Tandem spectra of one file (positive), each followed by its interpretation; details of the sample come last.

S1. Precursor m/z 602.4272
	115.0754|10000 [C6H11O2+]
	116.0803|704
	117.0844|260
	121.0640|383
	147.0800|368
	159.1011|405 [C8H15O3+]
	165.0927|258
	233.1891|1375
	234.1980|223
	277.2163|1282 [C18H29O2+]
	278.2215|286
	602.4233|1697 [precursor]
What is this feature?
[M+NH4]+ of C32H56O9; best candidate, uncertain: CCCCCCCCc1ccc(OCCOCCOCCOCCOCCOCCOCCOC(=O)CCC)cc1. Retention 463 s.
Possible structures for C32H56O9 [M+NH4]+ (probability): CCCCCCCCc1ccc(OCCOCCOCCOCCOCCOCCOCCOC(=O)CCC)cc1, p=0.61 | C=COCCOCCOCCOCCOCCOCCOCCOCCOc1ccc(CCCCCCCC)cc1, p=0.04 | none of these, p=0.35

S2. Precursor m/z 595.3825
	104.0160|79
	519.3303|309 [C28H48NaO7+]
	520.3339|85
	595.3826|10000 [precursor]
What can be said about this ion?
Tentatively CCCCCCCCCc1ccc(OCCOCCOCCOCCOCCOCCOCCOCCO)cc1 or a related isomer (C31H56O9, [M+Na]+). Class: Phenol ethers. Another ion of the same compound would help confirm this. Retention 422 s.

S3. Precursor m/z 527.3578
	101.0599|10000 [C5H9O2+]
	102.0641|1488
	121.0648|1516 [C8H9O+]
	133.0887|638
	147.0785|873
	165.0946|476
	233.1885|1958
	277.2151|1466
What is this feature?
Ion formula probably C29H51O8+. Retention 450 s.

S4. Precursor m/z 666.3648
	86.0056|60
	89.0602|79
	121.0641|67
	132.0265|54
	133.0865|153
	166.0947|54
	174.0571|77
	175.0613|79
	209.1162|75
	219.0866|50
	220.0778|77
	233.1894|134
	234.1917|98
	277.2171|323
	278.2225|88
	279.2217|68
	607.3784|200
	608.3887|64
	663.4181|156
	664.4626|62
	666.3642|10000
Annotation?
Low-mass fragments fit 89.0602 C4H9O2+. Retention 441 s.

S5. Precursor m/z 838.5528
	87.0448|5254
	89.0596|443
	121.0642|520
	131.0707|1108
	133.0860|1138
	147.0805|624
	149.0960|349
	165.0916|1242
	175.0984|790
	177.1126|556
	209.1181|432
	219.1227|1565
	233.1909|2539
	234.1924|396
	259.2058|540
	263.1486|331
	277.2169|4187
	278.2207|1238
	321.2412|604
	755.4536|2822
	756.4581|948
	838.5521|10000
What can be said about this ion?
Low-mass fragments fit 165.0916 C10H13O2+, 131.0707 C6H11O3+, 89.0596 C4H9O2+, 87.0448 C4H7O2+. Retention 425 s.

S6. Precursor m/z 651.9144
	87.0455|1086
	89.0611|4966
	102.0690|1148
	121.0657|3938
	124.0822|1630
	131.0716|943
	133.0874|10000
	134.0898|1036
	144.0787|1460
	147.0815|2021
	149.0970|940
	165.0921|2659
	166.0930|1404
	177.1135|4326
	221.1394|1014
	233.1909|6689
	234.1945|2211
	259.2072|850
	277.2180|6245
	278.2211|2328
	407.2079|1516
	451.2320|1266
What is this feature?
Low-mass fragments fit 149.0970 C10H13O+, 121.0657 C8H9O+. Retention 393 s.

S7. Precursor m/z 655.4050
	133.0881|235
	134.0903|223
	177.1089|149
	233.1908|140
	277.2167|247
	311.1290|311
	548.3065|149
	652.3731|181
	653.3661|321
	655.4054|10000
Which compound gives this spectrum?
Ion formula probably C33H60NaO11+. Another ion of the same compound would help confirm this. Retention 390 s.

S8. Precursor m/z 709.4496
	89.0589|159
	129.0907|359 [C7H13O2+]
	165.0940|90
	233.1928|102
	278.2176|136
	706.4958|118
	709.4495|10000 [precursor]
Annotation?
Likely formula C37H66O11 ([M+Na]+, ion C37H66NaO11+). Another ion of the same compound would help confirm this. Retention 473 s.

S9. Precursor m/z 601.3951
	87.0447|10000 [C4H7O2+]
	88.0473|511
	89.0477|275
	121.0636|1766
	122.0684|580
	131.0704|489 [C6H11O3+]
	133.0856|851
	135.0816|481 [C9H11O+]
	147.0819|846
	149.0958|766 [C10H13O+]
	165.0916|1470 [C10H13O2+]
	177.1145|530
	209.1162|563
	219.1229|321
	233.1895|3916 [C16H25O+]
	234.1922|404
	235.1310|277
	259.2063|431 [C18H27O+]
	275.2349|253
	277.2166|2571 [C18H29O2+]
	278.2165|689
	305.2494|428 [C20H33O2+]
Which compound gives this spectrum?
[M+H]+ of C32H56O10; best candidate, uncertain: CCCCCCCCc1ccc(OCCOCCOCCOCCOCCOCCOCCOCCOC(C)=O)cc1. Class: Phenol ethers. Retention 431 s.
Possible structures for C32H56O10 [M+H]+ (probability): CCCCCCCCc1ccc(OCCOCCOCCOCCOCCOCCOCCOCCOC(C)=O)cc1, p=0.61 | CCCCCCCCc1ccc(OCCOCCOCCOCCOCCOCCOCCOCCC(=O)OC)cc1, p=0.03 | none of these, p=0.36

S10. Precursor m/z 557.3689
	87.0441|10000 [C4H7O2+]
	121.0649|1742 [C8H9O+]
	131.0698|540 [C6H11O3+]
	133.0853|681
	135.1163|361
	147.0799|1116 [C10H11O+]
	149.0924|480
	165.0898|2085
	166.0950|430
	175.0949|361
	177.1099|352
	193.1222|366
	209.1163|754
	233.1896|3933 [C16H25O+]
	234.1919|1175
	261.2214|348
	277.2161|3247 [C18H29O2+]
	278.2235|1015 [C18H30O2+•]
	343.2214|768
What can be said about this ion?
[M+H]+ of C30H52O9; best candidate, uncertain: CCCCCCCCc1ccc(OCCOCCOCCOCCOCCOCCOCCOC(C)=O)cc1. Class: Phenol ethers. Retention 433 s.
Possible structures for C30H52O9 [M+H]+ (probability): CCCCCCCCc1ccc(OCCOCCOCCOCCOCCOCCOCCOC(C)=O)cc1, p=0.61 | none of these, p=0.39

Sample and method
Sample origin: Homo sapiens
Instrument: maXis
Preparation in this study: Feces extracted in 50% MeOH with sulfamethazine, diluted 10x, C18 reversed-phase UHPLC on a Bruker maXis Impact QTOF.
Method: C18 RP-UHPLC, Bruker maXis Impact
Extract: 50% methanol
Treatment: with buffer
Clinical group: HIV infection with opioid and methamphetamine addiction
Material: feces
Data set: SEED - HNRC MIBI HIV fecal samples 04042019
